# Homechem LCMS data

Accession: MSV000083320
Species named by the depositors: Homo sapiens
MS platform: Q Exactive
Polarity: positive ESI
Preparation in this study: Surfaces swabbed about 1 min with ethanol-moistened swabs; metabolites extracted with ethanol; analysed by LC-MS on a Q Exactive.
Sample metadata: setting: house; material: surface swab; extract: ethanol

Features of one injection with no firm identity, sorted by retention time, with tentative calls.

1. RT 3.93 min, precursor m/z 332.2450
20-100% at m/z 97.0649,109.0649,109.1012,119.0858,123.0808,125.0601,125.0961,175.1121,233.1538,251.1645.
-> Ion C17H34NO5+, likely [M+NH4]+ of C17H30O5; structure open. Confidence 0.79.
Assigned peaks: 251.1645 = C15H23O3+; 233.1538 = C15H21O2+; 175.1121 = C12H15O+; 125.0961 = C8H13O+; 125.0601 = C7H9O2+; 123.0808 = C8H11O+; 119.0858 = C9H11+; 109.1012 = C8H13+; 109.0649 = C7H9O+; 97.0649 = C6H9O+

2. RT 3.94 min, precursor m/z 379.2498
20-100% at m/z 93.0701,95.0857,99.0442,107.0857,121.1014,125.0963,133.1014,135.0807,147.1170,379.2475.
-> Ion C22H35O5+, likely [M+H]+ of C22H34O5; structure open. Confidence 0.84.
Assigned peaks: 379.2475 = C22H35O5+ (precursor); 147.1170 = C11H15+; 135.0807 = C9H11O+; 133.1014 = C10H13+; 125.0963 = C8H13O+; 121.1014 = C9H13+; 107.0857 = C8H11+; 99.0442 = C5H7O2+; 95.0857 = C7H11+; 93.0701 = C7H9+

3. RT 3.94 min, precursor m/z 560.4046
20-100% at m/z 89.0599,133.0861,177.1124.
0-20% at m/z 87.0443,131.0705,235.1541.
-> Ion C26H58NO11+, likely [M+NH4]+ of C26H54O11; structure open. Confidence 0.79.
Assigned peaks: 235.1541 = C11H23O5+; 177.1124 = C8H17O4+; 133.0861 = C6H13O3+; 131.0705 = C6H11O3+; 89.0599 = C4H9O2+; 87.0443 = C4H7O2+
Possible structures for C26H54O11 [M+NH4]+ (probability): CC(CO)OCC(C)OCC(C)OCC(C)OCC(C)OCC(C)OCCOCCOCCOCCO (in silico): 0.12; CC(O)COC(C)COC(C)COC(C)COC(C)COC(C)COCCOCCOCCOCCO (in silico): 0.04; other: 0.84

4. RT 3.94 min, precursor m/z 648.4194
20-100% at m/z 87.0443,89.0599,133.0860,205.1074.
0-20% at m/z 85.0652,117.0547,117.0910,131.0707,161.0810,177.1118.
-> Ion C29H62NO14+, likely [M+NH4]+ of C29H58O14; structure open. This scan alone may not settle the call. Confidence 0.73.
Assigned peaks: 205.1074 = C9H17O5+; 177.1118 = C8H17O4+; 161.0810 = C7H13O4+; 133.0860 = C6H13O3+; 131.0707 = C6H11O3+; 117.0910 = C6H13O2+; 117.0547 = C5H9O3+; 89.0599 = C4H9O2+; 87.0443 = C4H7O2+; 85.0652 = C5H9O+
Possible structures for C29H58O14 [M+NH4]+ (probability): COCCOCCOCCOCCOCCOCCOCCOCCOCCOCCOCCOCC(=O)OC(C)(C)C: 0.24; COC(=O)CCOCCOCCOCCOCCOCCOCCOCCOCCOCCOCCOCCOC(C)C: 0.07; other: 0.69

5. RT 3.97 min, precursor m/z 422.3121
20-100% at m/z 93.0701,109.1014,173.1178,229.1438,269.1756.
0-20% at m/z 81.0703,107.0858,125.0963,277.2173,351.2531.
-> Ion C21H44NO7+, likely [M+NH4]+ of C21H40O7; structure open. Confidence 0.91.
Assigned peaks: 351.2531 = C21H35O4+; 277.2173 = C18H29O2+; 229.1438 = C12H21O4+; 173.1178 = C9H17O3+; 125.0963 = C8H13O+; 109.1014 = C8H13+; 107.0858 = C8H11+; 93.0701 = C7H9+; 81.0703 = C6H9+

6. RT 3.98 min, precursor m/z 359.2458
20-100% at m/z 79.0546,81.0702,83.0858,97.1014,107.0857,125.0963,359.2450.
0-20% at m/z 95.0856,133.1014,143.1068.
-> Low-mass fragments fit 143.1068 C8H15O2+, 133.1014 C10H13+, 125.0963 C8H13O+, 107.0857 C8H11+, 97.1014 C7H13+, 95.0856 C7H11+, 83.0858 C6H11+, 81.0702 C6H9+, 79.0546 C6H7+.

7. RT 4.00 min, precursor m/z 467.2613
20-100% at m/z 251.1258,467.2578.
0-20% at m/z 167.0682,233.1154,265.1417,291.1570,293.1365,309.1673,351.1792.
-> Tentative composition C23H40NaO8+. Confidence 0.70.
Assigned peaks: 467.2578 = C23H40NaO8+ (precursor); 351.1792 = C17H28NaO6+; 309.1673 = C15H26NaO5+; 293.1365 = C14H22NaO5+; 291.1570 = C15H24NaO4+; 265.1417 = C13H22NaO4+; 251.1258 = C12H20NaO4+; 233.1154 = C12H18NaO3+; 167.0682 = C7H12NaO3+

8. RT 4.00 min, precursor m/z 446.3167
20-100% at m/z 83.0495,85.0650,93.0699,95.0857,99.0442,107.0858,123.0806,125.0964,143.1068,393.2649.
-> Low-mass fragments fit 143.1068 C8H15O2+, 125.0964 C8H13O+, 123.0806 C8H11O+, 107.0858 C8H11+, 99.0442 C5H7O2+, 95.0857 C7H11+, 93.0699 C7H9+, 85.0650 C5H9O+, 83.0495 C5H7O+.

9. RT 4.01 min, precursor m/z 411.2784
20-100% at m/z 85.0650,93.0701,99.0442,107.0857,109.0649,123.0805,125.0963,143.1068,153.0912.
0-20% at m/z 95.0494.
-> Tentative formulas, best first: C20H43O6S+ (96% of fragment height). Low-mass fragments fit 143.1068 C8H15O2+, 125.0963 C8H13O+, 123.0805 C8H11O+, 109.0649 C7H9O+, 107.0857 C8H11+, 99.0442 C5H7O2+, 95.0494 C6H7O+, 93.0701 C7H9+, 85.0650 C5H9O+.

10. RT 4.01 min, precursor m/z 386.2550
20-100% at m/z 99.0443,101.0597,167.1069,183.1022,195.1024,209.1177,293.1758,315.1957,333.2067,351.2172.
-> Tentative composition C20H36NO6+. Confidence 0.85.
Assigned peaks: 351.2172 = C20H31O5+; 333.2067 = C20H29O4+; 315.1957 = C20H27O3+; 293.1758 = C17H25O4+; 209.1177 = C12H17O3+; 195.1024 = C11H15O3+; 183.1022 = C10H15O3+; 167.1069 = C10H15O2+; 101.0597 = C5H9O2+; 99.0443 = C5H7O2+

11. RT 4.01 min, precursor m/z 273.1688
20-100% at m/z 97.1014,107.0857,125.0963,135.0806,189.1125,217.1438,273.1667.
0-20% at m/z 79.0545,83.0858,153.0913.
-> Ion C14H25O5+, likely [M+H]+ of C14H24O5; structure open. Confidence 0.83.
Assigned peaks: 217.1438 = C11H21O4+; 189.1125 = C9H17O4+; 153.0913 = C9H13O2+; 135.0806 = C9H11O+; 125.0963 = C8H13O+; 107.0857 = C8H11+; 97.1014 = C7H13+; 83.0858 = C6H11+; 79.0545 = C6H7+

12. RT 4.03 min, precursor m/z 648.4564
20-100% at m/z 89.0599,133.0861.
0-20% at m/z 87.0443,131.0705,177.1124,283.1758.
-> Ion C30H66NO13+, likely [M+NH4]+ of C30H62O13; structure open. Likely class: Organooxygen compounds. Confidence 0.78.
Assigned peaks: 283.1758 = C12H27O7+; 177.1124 = C8H17O4+; 133.0861 = C6H13O3+; 131.0705 = C6H11O3+; 89.0599 = C4H9O2+; 87.0443 = C4H7O2+
Possible structures for C30H62O13 [M+NH4]+ (probability): CC(CO)OCC(C)OCC(C)OCC(C)OCC(C)OCC(C)OCCOCCOCCOCCOCCOCCO (in silico): 0.10; CCCCCCOCCOCCOCCOCCOCCOCCOCCOCCOCCOCCOCCOCCO: 0.03; other: 0.87

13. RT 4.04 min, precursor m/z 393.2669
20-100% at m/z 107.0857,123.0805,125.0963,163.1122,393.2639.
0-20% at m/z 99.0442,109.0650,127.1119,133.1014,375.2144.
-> Tentative composition C23H37O5+. Confidence 0.79.
Assigned peaks: 393.2639 = C23H37O5+ (precursor); 163.1122 = C11H15O+; 133.1014 = C10H13+; 127.1119 = C8H15O+; 125.0963 = C8H13O+; 123.0805 = C8H11O+; 109.0650 = C7H9O+; 107.0857 = C8H11+; 99.0442 = C5H7O2+

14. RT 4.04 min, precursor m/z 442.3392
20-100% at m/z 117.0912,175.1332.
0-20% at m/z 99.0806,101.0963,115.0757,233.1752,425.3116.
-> Likely PPG (7), CC(O)COC(C)COC(C)COC(C)COC(C)COC(C)COC(C)CO (C21H44O8, [M+NH4]+). Likely class: Organooxygen compounds. Confidence 0.76.
Assigned peaks: 425.3116 = C21H45O8+; 233.1752 = C12H25O4+; 175.1332 = C9H19O3+; 117.0912 = C6H13O2+; 115.0757 = C6H11O2+; 101.0963 = C6H13O+; 99.0806 = C6H11O+
Possible structures for C21H44O8 [M+NH4]+ (probability): PPG (7), CC(O)COC(C)COC(C)COC(C)COC(C)COC(C)COC(C)CO: 0.76; CC(O)COCC(C)OCC(C)OCC(C)OCC(C)OCC(C)OCC(C)O: 0.04; other: 0.20

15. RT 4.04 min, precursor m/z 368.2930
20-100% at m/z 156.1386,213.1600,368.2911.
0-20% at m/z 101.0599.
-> Tentative composition C20H38N3O3+. Confidence 0.56.
Assigned peaks: 368.2911 = C20H38N3O3+ (precursor); 213.1600 = C11H21N2O2+; 156.1386 = C9H18NO+; 101.0599 = C5H9O2+

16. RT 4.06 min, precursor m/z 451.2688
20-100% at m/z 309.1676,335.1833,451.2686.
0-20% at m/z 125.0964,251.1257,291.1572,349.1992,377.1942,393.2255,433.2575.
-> Tentative formulas, best first: C23H40NaO7+ (94% of fragment height). Losses from the precursor: H2O to 433.2575. Low-mass fragments fit 125.0964 C8H13O+.

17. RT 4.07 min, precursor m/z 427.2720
20-100% at m/z 81.0702,83.0494,93.0701,95.0493,99.0442,105.0701,107.0857,109.0650,125.0963,127.0757.
-> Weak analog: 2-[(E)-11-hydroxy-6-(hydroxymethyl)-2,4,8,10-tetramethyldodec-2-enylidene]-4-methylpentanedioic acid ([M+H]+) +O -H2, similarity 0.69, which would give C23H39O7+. Low-mass fragments fit 127.0757 C7H11O2+, 125.0963 C8H13O+, 109.0650 C7H9O+, 107.0857 C8H11+, 105.0701 C8H9+, 99.0442 C5H7O2+, 95.0493 C6H7O+, 93.0701 C7H9+, 83.0494 C5H7O+, 81.0702 C6H9+.

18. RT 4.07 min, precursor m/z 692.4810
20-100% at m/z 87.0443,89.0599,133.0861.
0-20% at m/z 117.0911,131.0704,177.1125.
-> Tentative composition C32H70NO14+. Confidence 0.67.
Assigned peaks: 177.1125 = C8H17O4+; 133.0861 = C6H13O3+; 131.0704 = C6H11O3+; 117.0911 = C6H13O2+; 89.0599 = C4H9O2+; 87.0443 = C4H7O2+
Possible structures for C32H66O14 [M+NH4]+ (probability): CC(CO)OCC(C)OCC(C)OCC(C)OCC(C)OCC(C)OCCOCCOCCOCCOCCOCCOCCO (in silico): 0.10; other: 0.90

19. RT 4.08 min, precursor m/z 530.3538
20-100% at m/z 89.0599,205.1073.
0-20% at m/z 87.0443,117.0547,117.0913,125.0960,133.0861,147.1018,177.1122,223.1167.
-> Ion C24H52NO11+, likely [M+NH4]+ of C24H48O11; structure open. Confidence 0.85.
Assigned peaks: 205.1073 = C9H17O5+; 177.1122 = C8H17O4+; 147.1018 = C7H15O3+; 133.0861 = C6H13O3+; 125.0960 = C8H13O+; 117.0913 = C6H13O2+; 117.0547 = C5H9O3+; 89.0599 = C4H9O2+; 87.0443 = C4H7O2+

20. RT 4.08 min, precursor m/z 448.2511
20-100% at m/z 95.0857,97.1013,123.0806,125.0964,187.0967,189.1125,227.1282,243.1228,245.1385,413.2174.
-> Low-mass fragments fit 125.0964 C8H13O+, 123.0806 C8H11O+, 97.1013 C7H13+, 95.0857 C7H11+.

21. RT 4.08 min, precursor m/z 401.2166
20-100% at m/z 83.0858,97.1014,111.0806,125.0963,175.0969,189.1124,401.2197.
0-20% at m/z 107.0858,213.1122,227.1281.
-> Tentative composition C20H33O8+. Confidence 0.70.
Assigned peaks: 401.2197 = C20H33O8+ (precursor); 227.1281 = C12H19O4+; 213.1122 = C11H17O4+; 189.1124 = C9H17O4+; 175.0969 = C8H15O4+; 125.0963 = C8H13O+; 111.0806 = C7H11O+; 107.0858 = C8H11+; 97.1014 = C7H13+; 83.0858 = C6H11+

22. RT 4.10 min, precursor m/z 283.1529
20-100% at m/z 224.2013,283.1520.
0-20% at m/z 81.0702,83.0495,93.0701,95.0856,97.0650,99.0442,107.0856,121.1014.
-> Tentative composition C13H24NaO5+. Another ion of the same compound would help confirm this.

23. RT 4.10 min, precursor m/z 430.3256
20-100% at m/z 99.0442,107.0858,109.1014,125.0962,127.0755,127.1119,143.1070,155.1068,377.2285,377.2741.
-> Low-mass fragments fit 155.1068 C9H15O2+, 143.1070 C8H15O2+, 127.1119 C8H15O+, 127.0755 C7H11O2+, 125.0962 C8H13O+, 109.1014 C8H13+, 107.0858 C8H11+, 99.0442 C5H7O2+.

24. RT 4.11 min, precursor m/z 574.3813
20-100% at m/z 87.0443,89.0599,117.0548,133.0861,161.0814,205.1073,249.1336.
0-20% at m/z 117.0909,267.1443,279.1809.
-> Ion C26H56NO12+, likely [M+NH4]+ of C26H52O12; structure open. Confidence 0.81.
Assigned peaks: 279.1809 = C13H27O6+; 267.1443 = C11H23O7+; 249.1336 = C11H21O6+; 205.1073 = C9H17O5+; 161.0814 = C7H13O4+; 133.0861 = C6H13O3+; 117.0909 = C6H13O2+; 117.0548 = C5H9O3+; 89.0599 = C4H9O2+; 87.0443 = C4H7O2+

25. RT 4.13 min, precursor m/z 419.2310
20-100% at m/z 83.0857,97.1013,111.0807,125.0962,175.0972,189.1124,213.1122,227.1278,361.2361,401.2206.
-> Tentative formulas, best first: C19H36N2O6P+ (95% of fragment height). Losses from the precursor: H2O to 401.2206. Low-mass fragments fit 125.0962 C8H13O+, 111.0807 C7H11O+, 97.1013 C7H13+, 83.0857 C6H11+.

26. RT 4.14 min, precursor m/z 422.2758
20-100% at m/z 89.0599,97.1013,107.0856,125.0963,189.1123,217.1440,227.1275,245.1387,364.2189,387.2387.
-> Tentative composition C20H40NO8+.
Assigned peaks: 387.2387 = C20H35O7+; 245.1387 = C12H21O5+; 227.1275 = C12H19O4+; 217.1440 = C11H21O4+; 189.1123 = C9H17O4+; 125.0963 = C8H13O+; 107.0856 = C8H11+; 97.1013 = C7H13+; 89.0599 = C4H9O2+

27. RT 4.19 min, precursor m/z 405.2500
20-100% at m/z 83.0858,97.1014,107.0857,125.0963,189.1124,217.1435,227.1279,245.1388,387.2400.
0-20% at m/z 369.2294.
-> Tentative composition C20H37O8+.
Assigned peaks: 387.2400 = C20H35O7+; 245.1388 = C12H21O5+; 227.1279 = C12H19O4+; 217.1435 = C11H21O4+; 189.1124 = C9H17O4+; 125.0963 = C8H13O+; 107.0857 = C8H11+; 97.1014 = C7H13+; 83.0858 = C6H11+

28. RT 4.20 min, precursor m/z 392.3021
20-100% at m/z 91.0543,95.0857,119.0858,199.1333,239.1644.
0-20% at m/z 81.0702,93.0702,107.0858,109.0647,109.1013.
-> Tentative formulas, best first: C20H42NO6+ (89% of fragment height). Top candidate: [M+NH4]+ of C20H38O6. Under C20H42NO6+: assigned ions: 199.1333 C11H19O3+, 119.0858 C9H11+, 109.1013 C8H13+, 109.0647 C7H9O+, 107.0858 C8H11+, 95.0857 C7H11+, 93.0702 C7H9+, 91.0543 C7H7+, 81.0702 C6H9+.

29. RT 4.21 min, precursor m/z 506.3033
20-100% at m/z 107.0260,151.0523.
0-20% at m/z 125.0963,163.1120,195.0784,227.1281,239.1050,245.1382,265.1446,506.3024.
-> Tentative formulas, best first: C28H45NO5P+ (93% of fragment height). Under C28H45NO5P+: fragment formulas: 239.1050 C9H20O5P+, 195.0784 C7H16O4P+, 163.1120 C11H15O+, 151.0523 C5H12O3P+, 125.0963 C8H13O+.

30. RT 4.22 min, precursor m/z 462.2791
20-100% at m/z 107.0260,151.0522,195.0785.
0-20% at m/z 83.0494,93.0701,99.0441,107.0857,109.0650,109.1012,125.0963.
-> Tentative composition C23H41O9+. The selected precursor is its M+1 isotope peak.

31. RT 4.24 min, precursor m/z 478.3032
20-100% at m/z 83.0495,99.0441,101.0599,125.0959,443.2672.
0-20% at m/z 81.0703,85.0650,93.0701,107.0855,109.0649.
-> Tentative composition C23H44NO9+. Confidence 0.85.
Assigned peaks: 125.0959 = C8H13O+; 109.0649 = C7H9O+; 107.0855 = C8H11+; 101.0599 = C5H9O2+; 99.0441 = C5H7O2+; 93.0701 = C7H9+; 85.0650 = C5H9O+; 83.0495 = C5H7O+; 81.0703 = C6H9+

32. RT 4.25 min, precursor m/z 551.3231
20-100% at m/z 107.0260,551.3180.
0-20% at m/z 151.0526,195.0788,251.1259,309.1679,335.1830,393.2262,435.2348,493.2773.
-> Tentative composition C28H48NaO9+. Confidence 0.62.
Assigned peaks: 551.3180 = C28H48NaO9+ (precursor); 493.2773 = C25H42NaO8+; 435.2348 = C22H36NaO7+; 335.1830 = C17H28NaO5+; 309.1679 = C15H26NaO5+; 251.1259 = C12H20NaO4+

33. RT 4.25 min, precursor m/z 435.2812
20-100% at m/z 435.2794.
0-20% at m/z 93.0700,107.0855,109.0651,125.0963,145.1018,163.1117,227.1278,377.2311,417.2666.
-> Low-mass fragments fit 145.1018 C11H13+, 125.0963 C8H13O+, 109.0651 C7H9O+, 107.0855 C8H11+, 93.0700 C7H9+.

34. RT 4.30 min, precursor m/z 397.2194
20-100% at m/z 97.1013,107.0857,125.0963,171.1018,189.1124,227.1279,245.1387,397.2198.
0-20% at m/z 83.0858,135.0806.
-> Tentative formulas, best first: C16H33N2O9+ (93% of fragment height); C19H34NaO7+ (100% of fragment height). Low-mass fragments fit 171.1018 C9H15O3+, 135.0806 C9H11O+, 125.0963 C8H13O+, 107.0857 C8H11+, 97.1013 C7H13+, 83.0858 C6H11+.
